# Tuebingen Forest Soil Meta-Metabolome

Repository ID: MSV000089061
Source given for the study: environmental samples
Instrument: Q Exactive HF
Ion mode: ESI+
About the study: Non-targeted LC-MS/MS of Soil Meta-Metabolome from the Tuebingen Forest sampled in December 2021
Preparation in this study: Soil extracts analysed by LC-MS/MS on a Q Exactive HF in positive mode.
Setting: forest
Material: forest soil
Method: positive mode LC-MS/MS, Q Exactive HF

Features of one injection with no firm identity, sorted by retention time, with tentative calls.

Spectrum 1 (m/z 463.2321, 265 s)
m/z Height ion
74.0970 100
81.0704 32 C6H9+
93.0704 41 C7H9+
95.0859 33 C7H11+
105.0704 19 C8H9+
107.0858 39 C8H11+
109.1013 20 C8H13+
119.0859 20 C9H11+
121.0650 18 C8H9O+
121.1014 28
133.1014 20
135.0807 23 C9H11O+
135.1167 29
145.1013 24
149.0962 19 C10H13O+
159.1168 21
173.1326 21 C13H17+
201.1276 22 C14H17O+
ID: Ion formula C25H35O8+; adduct and structure open. (p = 0.95)

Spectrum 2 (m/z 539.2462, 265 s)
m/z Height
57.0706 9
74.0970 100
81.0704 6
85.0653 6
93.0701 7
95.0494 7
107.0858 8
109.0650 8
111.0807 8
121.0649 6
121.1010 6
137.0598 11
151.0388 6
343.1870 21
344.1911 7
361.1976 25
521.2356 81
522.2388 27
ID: Mass differences fit H2O to 521.2356. Small ions: 151.0388 C8H7O3+, 137.0598 C8H9O2+, 121.0649 C8H9O+, 111.0807 C7H11O+, 109.0650 C7H9O+, 107.0858 C8H11+, 95.0494 C6H7O+, 93.0701 C7H9+, 85.0653 C5H9O+, 81.0704 C6H9+.

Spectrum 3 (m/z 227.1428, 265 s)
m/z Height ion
67.0548 8 C5H7+
81.0702 12 C6H9+
95.0860 8 C7H11+
105.0702 8 C8H9+
143.0854 11 C11H11+ loss of C5H8O
145.1013 9
147.0800 12 C10H11O+ loss of C6H8
157.1005 11 C12H13+ loss of C4H6O
159.0807 9 C11H11O+ loss of C5H8
171.0805 66 C12H11O+ loss of C4H8
171.1166 100 C13H15+ loss of C3H4O
172.0838 9
172.1197 12
173.0957 7 C12H13O+ loss of C4H6
183.1168 9 C14H15+ loss of C2H4O
185.1322 10 C14H17+ loss of C2H2O
211.1475 7
227.1437 28 C16H19O+ (precursor)
ID: Tentative composition C16H19O+. (p = 0.81)

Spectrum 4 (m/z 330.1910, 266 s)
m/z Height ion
74.0970 100 C4H12N+
81.0705 18 C6H9+
93.0704 15 C7H9+
95.0859 23 C7H11+
107.0858 19 C8H11+
109.1015 14 C8H13+
119.0855 12 C9H11+
121.1014 14
133.1014 14
145.1011 12
147.0806 15 C10H11O+
147.1166 13
225.1268 15
267.1732 13
269.1892 20
285.1840 15
287.1995 16
315.1936 18
ID: Tentative composition C16H28NO6+. (p = 0.60)

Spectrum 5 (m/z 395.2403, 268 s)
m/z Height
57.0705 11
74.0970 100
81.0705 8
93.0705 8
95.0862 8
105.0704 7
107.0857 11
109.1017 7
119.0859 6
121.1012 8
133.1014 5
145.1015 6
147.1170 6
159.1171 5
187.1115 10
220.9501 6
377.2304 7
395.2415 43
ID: Tentative composition C20H36NaO6+. Another ion of the same compound would help confirm this. Much of the strong signal is not assigned to this ion.

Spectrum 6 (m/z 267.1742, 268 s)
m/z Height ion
59.0498 63 C3H7O+
67.0549 34 C5H7+
81.0704 59 C6H9+
93.0703 36 C7H9+
95.0859 63 C7H11+
105.0701 36 C8H9+
107.0858 53 C8H11+
109.1014 39 C8H13+
119.0854 34 C9H11+
133.1013 39
147.1165 31
157.1013 37 C12H13+
167.0858 34 C13H11+
185.1326 35 C14H17+ loss of C5H6O
197.1322 34 C15H17+ loss of C4H6O
209.1325 58 C16H17+ loss of C3H6O
211.1481 39 C16H19+ loss of C3H4O
267.1736 100 C19H23O+ (precursor)
ID: Tentative composition C19H23O+. (p = 0.87)

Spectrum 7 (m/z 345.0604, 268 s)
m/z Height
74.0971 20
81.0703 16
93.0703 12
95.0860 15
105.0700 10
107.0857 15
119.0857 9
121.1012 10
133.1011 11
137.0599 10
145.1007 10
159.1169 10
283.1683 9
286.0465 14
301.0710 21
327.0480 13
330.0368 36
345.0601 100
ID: Mass differences fit CO2 to 301.0710. Small ions: 137.0599 C8H9O2+, 119.0857 C9H11+, 107.0857 C8H11+, 105.0700 C8H9+, 95.0860 C7H11+, 93.0703 C7H9+, 81.0703 C6H9+.

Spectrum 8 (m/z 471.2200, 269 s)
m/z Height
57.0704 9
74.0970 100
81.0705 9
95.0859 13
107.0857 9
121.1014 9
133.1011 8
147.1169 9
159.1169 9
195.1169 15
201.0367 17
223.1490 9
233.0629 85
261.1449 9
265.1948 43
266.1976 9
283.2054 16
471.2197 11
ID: Small ions: 107.0857 C8H11+, 95.0859 C7H11+.

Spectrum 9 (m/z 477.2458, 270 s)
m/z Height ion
53.0258 4
74.0970 20
93.0702 3 C7H9+
95.0857 5 C7H11+
107.0857 5 C8H11+
121.1011 4
141.0155 4 C4H6NaO4+
157.1006 4 C12H13+
195.1169 9 C15H15+
265.1947 9
283.2049 4 C20H27O+
359.2188 7 C20H32NaO4+
377.2294 7 C20H34NaO5+
409.1151 7
441.2251 5
459.2345 21 C24H36NaO7+ loss of H2O
460.2376 6
477.2445 100 C24H38NaO8+ (precursor)
ID: Tentative composition C24H38NaO8+. (p = 0.51)

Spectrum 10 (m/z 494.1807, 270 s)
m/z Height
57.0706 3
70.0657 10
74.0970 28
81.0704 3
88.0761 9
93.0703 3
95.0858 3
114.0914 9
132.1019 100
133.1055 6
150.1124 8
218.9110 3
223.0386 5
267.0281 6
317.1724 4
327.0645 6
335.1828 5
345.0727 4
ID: Small ions: 150.1124 C6H16NO3+, 132.1019 C6H14NO2+, 114.0914 C6H12NO+, 88.0761 C4H10NO+.

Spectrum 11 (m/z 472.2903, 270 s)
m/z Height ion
74.0970 100 C4H12N+
81.0705 11 C6H9+
95.0860 20 C7H11+
107.0859 11 C8H11+
109.1014 11 C8H13+
121.1014 13
145.1012 10
147.1169 9
157.1013 12 C12H13+
159.1172 11
171.1167 10 C13H15+
195.1170 24 C15H15+
209.1326 12 C16H17+
223.1479 16 C17H19+
265.1948 73
266.1980 17
283.2056 29
401.2330 10 C24H33O5+ loss of H9NO3
ID: Tentative composition C24H42NO8+. (p = 0.58)

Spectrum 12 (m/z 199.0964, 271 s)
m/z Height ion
74.0970 14
91.0546 2
93.0703 26 C7H9+
95.0858 5 C7H11+
100.0760 4
111.0807 7 C7H11O+ loss of C3H4O3
121.0650 5 C8H9O+ loss of C2H6O3
125.0962 2
139.0753 100 C8H11O2+ loss of C2H4O2
140.0787 9
145.1013 2
153.0911 4
157.1012 2
159.1169 2
199.0963 9 C10H15O4+ (precursor)
ID: C10H15O4+; most likely C10H14O4 as [M+H]+. No structure assigned. (p = 0.72)

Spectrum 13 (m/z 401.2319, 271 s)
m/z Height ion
57.0706 11 C4H9+
74.0970 100
75.1003 8
81.0704 14 C6H9+
93.0705 14 C7H9+
95.0858 16 C7H11+
107.0858 30 C8H11+
109.1013 8 C8H13+
119.0857 10 C9H11+
121.1015 12
133.1013 8
145.1011 9
159.1165 11
161.0955 8 C11H13O+
167.1065 37 C10H15O2+
183.1174 9 C14H15+
187.1117 10 C13H15O+
265.1917 8
ID: Ion formula C24H33O5+; adduct and structure open. (p = 1.00)

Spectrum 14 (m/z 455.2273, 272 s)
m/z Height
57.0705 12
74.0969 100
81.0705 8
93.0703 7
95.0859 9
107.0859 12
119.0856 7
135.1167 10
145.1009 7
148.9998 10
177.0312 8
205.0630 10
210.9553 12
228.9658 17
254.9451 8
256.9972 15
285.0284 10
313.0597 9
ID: Small ions: 119.0856 C9H11+, 107.0859 C8H11+, 95.0859 C7H11+, 93.0703 C7H9+, 74.0969 C4H12N+.

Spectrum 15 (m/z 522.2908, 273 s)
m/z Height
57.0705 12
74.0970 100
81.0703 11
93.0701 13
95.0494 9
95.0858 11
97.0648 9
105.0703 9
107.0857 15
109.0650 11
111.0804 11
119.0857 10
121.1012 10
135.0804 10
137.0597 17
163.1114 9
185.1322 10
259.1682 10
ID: Small ions: 135.0804 C9H11O+, 119.0857 C9H11+, 111.0804 C7H11O+, 109.0650 C7H9O+, 107.0857 C8H11+, 105.0703 C8H9+, 97.0648 C6H9O+, 95.0858 C7H11+, 95.0494 C6H7O+, 93.0701 C7H9+, 81.0703 C6H9+, 74.0970 C4H12N+.
